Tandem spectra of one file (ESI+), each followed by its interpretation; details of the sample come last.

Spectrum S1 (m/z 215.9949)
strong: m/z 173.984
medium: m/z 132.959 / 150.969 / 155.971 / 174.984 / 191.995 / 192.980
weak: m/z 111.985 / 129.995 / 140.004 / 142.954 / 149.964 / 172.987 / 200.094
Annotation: Reads as inorganic or metal-containing ion. Confidence 0.80. Elutes at 0.9 min.

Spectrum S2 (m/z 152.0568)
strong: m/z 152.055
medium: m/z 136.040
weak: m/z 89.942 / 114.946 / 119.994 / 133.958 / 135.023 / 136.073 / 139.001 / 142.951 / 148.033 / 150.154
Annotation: Ion formula probably C5H6N5O+. This scan alone may not settle the call. Elutes at 1.0 min.

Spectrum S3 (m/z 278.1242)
strong: m/z 163.061 [C7H7N4O+]
medium: m/z 195.016 / 278.126 [precursor]
weak: m/z 98.978 / 121.039 [C6H5N2O+] / 132.955 / 136.064 / 146.032 / 164.079 / 173.008 / 176.013 / 177.005 / 193.018 / 239.044
Annotation: [M+H]+ of C12H15N5O3; best candidate, uncertain: Queuine, Nc1nc2[nH]cc(CNC3C=CC(O)C3O)c2c(=O)[nH]1. Class: Pyrrolopyrimidines. Confidence 0.56. Elutes at 1.0 min.
Candidates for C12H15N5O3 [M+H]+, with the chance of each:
Queuine, Nc1nc2[nH]cc(CNC3C=CC(O)C3O)c2c(=O)[nH]1 0.56
other 0.44

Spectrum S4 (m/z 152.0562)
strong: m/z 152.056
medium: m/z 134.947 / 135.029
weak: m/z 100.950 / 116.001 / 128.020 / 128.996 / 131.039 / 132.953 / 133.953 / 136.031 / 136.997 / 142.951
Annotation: The ion is C5H6N5O+. This scan alone may not settle the call. Elutes at 0.9 min.

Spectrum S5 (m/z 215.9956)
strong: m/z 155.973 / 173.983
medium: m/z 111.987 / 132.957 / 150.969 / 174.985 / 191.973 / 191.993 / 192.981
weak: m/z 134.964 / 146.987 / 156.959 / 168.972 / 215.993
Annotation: Reads as inorganic or metal-containing ion. Confidence 0.80. Elutes at 0.9 min.

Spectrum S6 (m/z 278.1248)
strong: m/z 163.061 [C7H7N4O+]
medium: m/z 278.128
weak: m/z 102.035 / 120.081 [C8H10N+] / 146.043 / 147.042 / 159.000 / 163.015 / 177.004 / 193.980 / 195.016 / 219.020 / 234.997 / 249.073
Annotation: [M+H]+ of C12H15N5O3; best candidate, uncertain: Queuine, Nc1nc2[nH]cc(CNC3C=CC(O)C3O)c2c(=O)[nH]1. Class: Pyrrolopyrimidines. Confidence 0.56. Elutes at 1.0 min.
Candidates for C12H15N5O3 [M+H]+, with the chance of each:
Queuine, Nc1nc2[nH]cc(CNC3C=CC(O)C3O)c2c(=O)[nH]1 0.56
other 0.44

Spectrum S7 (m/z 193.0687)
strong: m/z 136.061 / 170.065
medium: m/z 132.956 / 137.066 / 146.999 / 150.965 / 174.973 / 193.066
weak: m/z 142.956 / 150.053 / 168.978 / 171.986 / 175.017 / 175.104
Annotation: Ion formula probably C10H10NO3+. What was isolated is the M+1 isotope of that ion. Elutes at 0.9 min.

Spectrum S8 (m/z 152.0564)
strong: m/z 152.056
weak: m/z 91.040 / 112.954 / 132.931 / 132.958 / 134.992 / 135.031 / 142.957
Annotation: The ion is C5H6N5O+. This scan alone may not settle the call. Elutes at 1.1 min.

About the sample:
Mass spectrometer: maXis
Run type: pooled QC
Dataset: CalTech murine model autism study
Tags: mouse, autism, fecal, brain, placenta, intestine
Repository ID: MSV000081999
